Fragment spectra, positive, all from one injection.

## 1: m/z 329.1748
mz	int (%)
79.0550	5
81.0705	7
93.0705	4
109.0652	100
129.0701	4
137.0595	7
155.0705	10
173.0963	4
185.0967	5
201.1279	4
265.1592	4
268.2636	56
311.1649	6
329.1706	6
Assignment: Likely formula C20H24O4 ([M+H]+, ion C20H25O4+). tR 10.0 min.
Possible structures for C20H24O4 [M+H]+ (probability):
Crocetin, CC(C=CC=C(C)C(=O)O)=CC=CC=C(C)C=CC=C(C)C(=O)O 0.50
CC(C=O)=CC=CC(=CC=CC=C(C=CC=C(C)C=O)CO)CO 0.06
none of these 0.44

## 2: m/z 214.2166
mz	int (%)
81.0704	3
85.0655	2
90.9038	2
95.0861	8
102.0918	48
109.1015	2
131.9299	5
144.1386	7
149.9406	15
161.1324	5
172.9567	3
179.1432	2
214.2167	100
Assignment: Likely formula C13H27NO ([M+H]+, ion C13H28NO+). tR 10.0 min.

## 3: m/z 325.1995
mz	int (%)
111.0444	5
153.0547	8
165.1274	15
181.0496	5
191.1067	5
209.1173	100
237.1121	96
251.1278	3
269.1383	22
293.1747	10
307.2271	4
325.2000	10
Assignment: Likely formula C18H28O5 ([M+H]+, ion C18H29O5+). tR 10.1 min.

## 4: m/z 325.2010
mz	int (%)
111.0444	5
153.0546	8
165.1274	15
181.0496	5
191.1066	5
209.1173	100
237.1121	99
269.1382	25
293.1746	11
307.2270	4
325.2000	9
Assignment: Likely formula C18H28O5 ([M+H]+, ion C18H29O5+). tR 10.1 min.

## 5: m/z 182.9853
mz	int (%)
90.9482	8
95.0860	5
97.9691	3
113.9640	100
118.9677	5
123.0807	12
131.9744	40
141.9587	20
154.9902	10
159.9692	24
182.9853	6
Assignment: Likely inorganic or metal-containing ion. A better scan would help confirm this. tR 10.2 min.

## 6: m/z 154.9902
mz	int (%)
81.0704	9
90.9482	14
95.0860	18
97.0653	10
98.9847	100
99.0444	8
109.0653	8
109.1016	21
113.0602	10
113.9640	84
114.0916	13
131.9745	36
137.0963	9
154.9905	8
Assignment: Likely inorganic or metal-containing ion. tR 10.2 min.

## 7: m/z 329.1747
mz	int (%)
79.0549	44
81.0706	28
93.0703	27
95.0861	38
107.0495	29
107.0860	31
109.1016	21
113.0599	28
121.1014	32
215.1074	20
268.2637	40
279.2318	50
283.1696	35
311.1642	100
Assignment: Peaks explained: 311.1642 C20H23O3+, 95.0861 C7H11+, 79.0549 C6H7+. [M+H]+ of C20H24O4; best candidate, uncertain: Crocetin, CC(C=CC=C(C)C(=O)O)=CC=CC=C(C)C=CC=C(C)C(=O)O. tR 10.3 min.
Possible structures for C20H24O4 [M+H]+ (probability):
Crocetin, CC(C=CC=C(C)C(=O)O)=CC=CC=C(C)C=CC=C(C)C(=O)O 0.67
C=C1CCC2C(C)(C=O)C(=O)CCC2(C)C1C=CC1=CCOC1=O 0.06
none of these 0.27

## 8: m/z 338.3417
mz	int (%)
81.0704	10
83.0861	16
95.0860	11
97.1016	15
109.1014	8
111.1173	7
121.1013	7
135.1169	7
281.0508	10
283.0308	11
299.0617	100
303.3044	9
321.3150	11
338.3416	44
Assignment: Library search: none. Formula: undetermined. Neutral losses: NH3 to 321.3150. Fragments with one fitting formula: 97.1016 C7H13+, 95.0860 C7H11+, 83.0861 C6H11+. tR 10.5 min.

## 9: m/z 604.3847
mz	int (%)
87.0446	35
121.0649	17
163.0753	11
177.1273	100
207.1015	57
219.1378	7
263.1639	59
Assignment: [M+NH4]+ of C34H50O8, probably Cc1cc(CCC(=O)OCCOCCOCCOC(=O)CCc2cc(C)c(O)c(C(C)(C)C)c2)cc(C(C)(C)C)c1O. tR 10.7 min.
Possible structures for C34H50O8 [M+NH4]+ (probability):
Cc1cc(CCC(=O)OCCOCCOCCOC(=O)CCc2cc(C)c(O)c(C(C)(C)C)c2)cc(C(C)(C)C)c1O 0.85
none of these 0.15

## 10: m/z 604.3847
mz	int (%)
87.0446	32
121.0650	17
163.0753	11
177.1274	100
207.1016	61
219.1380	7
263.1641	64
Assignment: [M+NH4]+ of C34H50O8, probably Cc1cc(CCC(=O)OCCOCCOCCOC(=O)CCc2cc(C)c(O)c(C(C)(C)C)c2)cc(C(C)(C)C)c1O. tR 10.7 min.
Possible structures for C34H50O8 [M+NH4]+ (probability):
Cc1cc(CCC(=O)OCCOCCOCCOC(=O)CCc2cc(C)c(O)c(C(C)(C)C)c2)cc(C(C)(C)C)c1O 0.85
none of these 0.15

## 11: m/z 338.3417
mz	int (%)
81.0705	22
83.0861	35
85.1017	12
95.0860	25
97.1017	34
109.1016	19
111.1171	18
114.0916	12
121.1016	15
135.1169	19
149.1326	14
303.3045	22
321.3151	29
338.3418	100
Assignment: Fragment formulas: 97.1017 C7H13+, 83.0861 C6H11+. Likely formula C22H43NO ([M+H]+, ion C22H44NO+). Class: Fatty Acyls. tR 10.8 min.

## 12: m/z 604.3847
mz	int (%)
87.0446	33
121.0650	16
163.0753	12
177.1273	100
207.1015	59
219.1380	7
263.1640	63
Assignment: Peaks explained: 263.1640 C16H23O3+, 207.1015 C12H15O3+, 177.1273 C12H17O+. [M+NH4]+ of C34H50O8, probably Cc1cc(CCC(=O)OCCOCCOCCOC(=O)CCc2cc(C)c(O)c(C(C)(C)C)c2)cc(C(C)(C)C)c1O. tR 10.8 min.
Possible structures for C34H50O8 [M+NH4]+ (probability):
Cc1cc(CCC(=O)OCCOCCOCCOC(=O)CCc2cc(C)c(O)c(C(C)(C)C)c2)cc(C(C)(C)C)c1O 0.85
none of these 0.15

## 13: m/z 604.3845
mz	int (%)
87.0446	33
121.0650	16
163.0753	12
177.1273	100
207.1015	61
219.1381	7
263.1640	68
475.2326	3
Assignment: Main product ions: 263.1640 C16H23O3+, 207.1015 C12H15O3+, 177.1273 C12H17O+, 87.0446 C4H7O2+. [M+NH4]+ of C34H50O8, probably Cc1cc(CCC(=O)OCCOCCOCCOC(=O)CCc2cc(C)c(O)c(C(C)(C)C)c2)cc(C(C)(C)C)c1O. tR 10.9 min.
Possible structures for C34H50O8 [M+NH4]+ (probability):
Cc1cc(CCC(=O)OCCOCCOCCOC(=O)CCc2cc(C)c(O)c(C(C)(C)C)c2)cc(C(C)(C)C)c1O 0.85
none of these 0.15

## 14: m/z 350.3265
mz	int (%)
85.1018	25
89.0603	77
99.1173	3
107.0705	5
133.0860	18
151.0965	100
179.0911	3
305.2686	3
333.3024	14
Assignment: [M+NH4]+ of C19H40O4; a weak lead is 2-[2-(2-tridecoxyethoxy)ethoxy]ethanol, CCCCCCCCCCCCCOCCOCCOCCO or something close to it. tR 11.0 min.
Possible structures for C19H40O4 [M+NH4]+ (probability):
2-[2-(2-tridecoxyethoxy)ethoxy]ethanol, CCCCCCCCCCCCCOCCOCCOCCO 0.56
none of these 0.44

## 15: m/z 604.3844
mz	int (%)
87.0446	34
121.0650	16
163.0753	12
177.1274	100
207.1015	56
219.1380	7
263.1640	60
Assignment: Peaks explained: 263.1640 C16H23O3+, 207.1015 C12H15O3+, 177.1274 C12H17O+, 163.0753 C10H11O2+, 121.0650 C8H9O+, 87.0446 C4H7O2+. [M+NH4]+ of C34H50O8, probably Cc1cc(CCC(=O)OCCOCCOCCOC(=O)CCc2cc(C)c(O)c(C(C)(C)C)c2)cc(C(C)(C)C)c1O. Class: Benzene and substituted derivatives. tR 11.0 min.
Possible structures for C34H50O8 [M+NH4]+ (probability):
Cc1cc(CCC(=O)OCCOCCOCCOC(=O)CCc2cc(C)c(O)c(C(C)(C)C)c2)cc(C(C)(C)C)c1O 0.85
none of these 0.15

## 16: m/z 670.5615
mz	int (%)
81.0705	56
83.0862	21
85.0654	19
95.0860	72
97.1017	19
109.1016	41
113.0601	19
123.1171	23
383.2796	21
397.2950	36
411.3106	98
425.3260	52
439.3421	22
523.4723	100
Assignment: Ion formula probably C39H76NO7+. tR 11.1 min.

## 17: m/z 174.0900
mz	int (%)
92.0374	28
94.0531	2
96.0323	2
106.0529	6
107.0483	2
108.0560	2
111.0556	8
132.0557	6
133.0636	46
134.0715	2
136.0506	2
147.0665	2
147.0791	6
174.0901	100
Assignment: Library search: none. Formula: undetermined. Neutral losses: HCN to 147.0791. Fragments with one fitting formula: 147.0665 C7H7N4+, 134.0715 C7H8N3+, 132.0557 C7H6N3+. tR 11.1 min.

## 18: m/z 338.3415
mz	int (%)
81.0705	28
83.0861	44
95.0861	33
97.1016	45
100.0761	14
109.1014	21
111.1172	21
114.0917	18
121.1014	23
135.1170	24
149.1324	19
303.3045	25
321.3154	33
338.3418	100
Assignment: Fragments: 97.1016 C7H13+, 95.0861 C7H11+, 83.0861 C6H11+. Likely formula C22H43NO ([M+H]+, ion C22H44NO+). tR 11.1 min.

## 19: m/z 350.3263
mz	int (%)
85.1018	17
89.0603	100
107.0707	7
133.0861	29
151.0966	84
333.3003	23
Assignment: [M+NH4]+ of C19H40O4; a weak lead is 2-[2-(2-tridecoxyethoxy)ethoxy]ethanol, CCCCCCCCCCCCCOCCOCCOCCO or something close to it. tR 11.2 min.
Possible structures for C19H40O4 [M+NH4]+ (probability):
2-[2-(2-tridecoxyethoxy)ethoxy]ethanol, CCCCCCCCCCCCCOCCOCCOCCO 0.56
none of these 0.44

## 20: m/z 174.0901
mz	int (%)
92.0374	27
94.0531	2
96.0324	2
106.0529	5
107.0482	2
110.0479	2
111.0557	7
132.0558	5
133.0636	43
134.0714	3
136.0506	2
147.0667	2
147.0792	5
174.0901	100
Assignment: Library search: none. Formula: undetermined. Neutral losses: HCN to 147.0792. Fragments with one fitting formula: 147.0667 C7H7N4+, 134.0714 C7H8N3+, 132.0558 C7H6N3+. tR 11.2 min.

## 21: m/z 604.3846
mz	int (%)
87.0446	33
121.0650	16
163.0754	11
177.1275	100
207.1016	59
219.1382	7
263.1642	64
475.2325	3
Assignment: [M+NH4]+ of C34H50O8, probably Cc1cc(CCC(=O)OCCOCCOCCOC(=O)CCc2cc(C)c(O)c(C(C)(C)C)c2)cc(C(C)(C)C)c1O. tR 11.3 min.
Possible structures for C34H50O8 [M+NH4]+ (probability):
Cc1cc(CCC(=O)OCCOCCOCCOC(=O)CCc2cc(C)c(O)c(C(C)(C)C)c2)cc(C(C)(C)C)c1O 0.85
none of these 0.15

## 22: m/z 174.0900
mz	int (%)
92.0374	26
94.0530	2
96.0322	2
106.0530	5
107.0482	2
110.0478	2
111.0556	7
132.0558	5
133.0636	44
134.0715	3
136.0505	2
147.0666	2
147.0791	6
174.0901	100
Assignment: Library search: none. Formula: undetermined. Neutral losses: HCN to 147.0791. Fragments with one fitting formula: 147.0666 C7H7N4+, 134.0715 C7H8N3+, 132.0558 C7H6N3+. tR 11.3 min.

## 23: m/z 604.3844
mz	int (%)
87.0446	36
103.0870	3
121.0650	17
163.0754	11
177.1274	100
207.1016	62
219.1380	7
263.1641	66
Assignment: [M+NH4]+ of C34H50O8, probably Cc1cc(CCC(=O)OCCOCCOCCOC(=O)CCc2cc(C)c(O)c(C(C)(C)C)c2)cc(C(C)(C)C)c1O. tR 11.4 min.
Possible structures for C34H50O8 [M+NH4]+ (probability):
Cc1cc(CCC(=O)OCCOCCOCCOC(=O)CCc2cc(C)c(O)c(C(C)(C)C)c2)cc(C(C)(C)C)c1O 0.85
none of these 0.15

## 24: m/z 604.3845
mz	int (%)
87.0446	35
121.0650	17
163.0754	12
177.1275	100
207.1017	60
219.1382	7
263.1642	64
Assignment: [M+NH4]+ of C34H50O8, probably Cc1cc(CCC(=O)OCCOCCOCCOC(=O)CCc2cc(C)c(O)c(C(C)(C)C)c2)cc(C(C)(C)C)c1O. Class: Benzene and substituted derivatives. tR 11.5 min.
Possible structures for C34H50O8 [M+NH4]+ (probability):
Cc1cc(CCC(=O)OCCOCCOCCOC(=O)CCc2cc(C)c(O)c(C(C)(C)C)c2)cc(C(C)(C)C)c1O 0.85
none of these 0.15

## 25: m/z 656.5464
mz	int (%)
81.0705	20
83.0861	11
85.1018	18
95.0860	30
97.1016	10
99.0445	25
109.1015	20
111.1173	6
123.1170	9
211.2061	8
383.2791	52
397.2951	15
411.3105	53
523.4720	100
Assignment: Ion formula probably C38H74NO7+. tR 11.5 min.

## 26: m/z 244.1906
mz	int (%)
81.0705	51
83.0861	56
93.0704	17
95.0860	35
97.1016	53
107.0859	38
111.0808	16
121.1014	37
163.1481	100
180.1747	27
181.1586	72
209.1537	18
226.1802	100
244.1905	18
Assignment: Main product ions: 226.1802 C13H24NO2+, 181.1586 C12H21O+, 163.1481 C12H19+, 97.1016 C7H13+, 83.0861 C6H11+, 81.0705 C6H9+. Likely formula C13H25NO3 ([M+H]+, ion C13H26NO3+). tR 11.5 min.
Possible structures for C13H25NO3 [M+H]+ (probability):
13-amino-13-oxotridecanoic acid, NC(=O)CCCCCCCCCCCC(=O)O (in silico) 0.14
none of these 0.86

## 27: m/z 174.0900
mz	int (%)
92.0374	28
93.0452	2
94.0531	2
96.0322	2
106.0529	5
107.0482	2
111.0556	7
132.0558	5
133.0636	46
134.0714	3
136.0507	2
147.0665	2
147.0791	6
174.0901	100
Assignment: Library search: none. Formula: undetermined. Neutral losses: HCN to 147.0791. Fragments with one fitting formula: 134.0714 C7H8N3+, 132.0558 C7H6N3+. tR 11.5 min.

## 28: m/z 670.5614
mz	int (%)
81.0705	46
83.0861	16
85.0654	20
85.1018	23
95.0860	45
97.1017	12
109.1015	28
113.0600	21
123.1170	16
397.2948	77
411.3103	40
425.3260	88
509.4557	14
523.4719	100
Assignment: Composition C39H76NO7+; not identified further. tR 11.5 min.

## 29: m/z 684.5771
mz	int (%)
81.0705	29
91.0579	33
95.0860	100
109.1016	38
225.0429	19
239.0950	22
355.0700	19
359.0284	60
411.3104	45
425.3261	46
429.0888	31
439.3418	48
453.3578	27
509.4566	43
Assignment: Ion formula probably C40H78NO7+. tR 11.5 min.

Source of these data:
Sample origin: Pseudo-nitzschia multiseries
Mass spectrometer: Q Exactive
Study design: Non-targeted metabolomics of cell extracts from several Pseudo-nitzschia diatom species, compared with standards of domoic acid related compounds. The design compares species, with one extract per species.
Sample metadata: method: Q Exactive, positive mode, top5 DDA; extract: 20% methanol; material: cell extract
Study: Pseudonitzschia Cell Extracts 191228
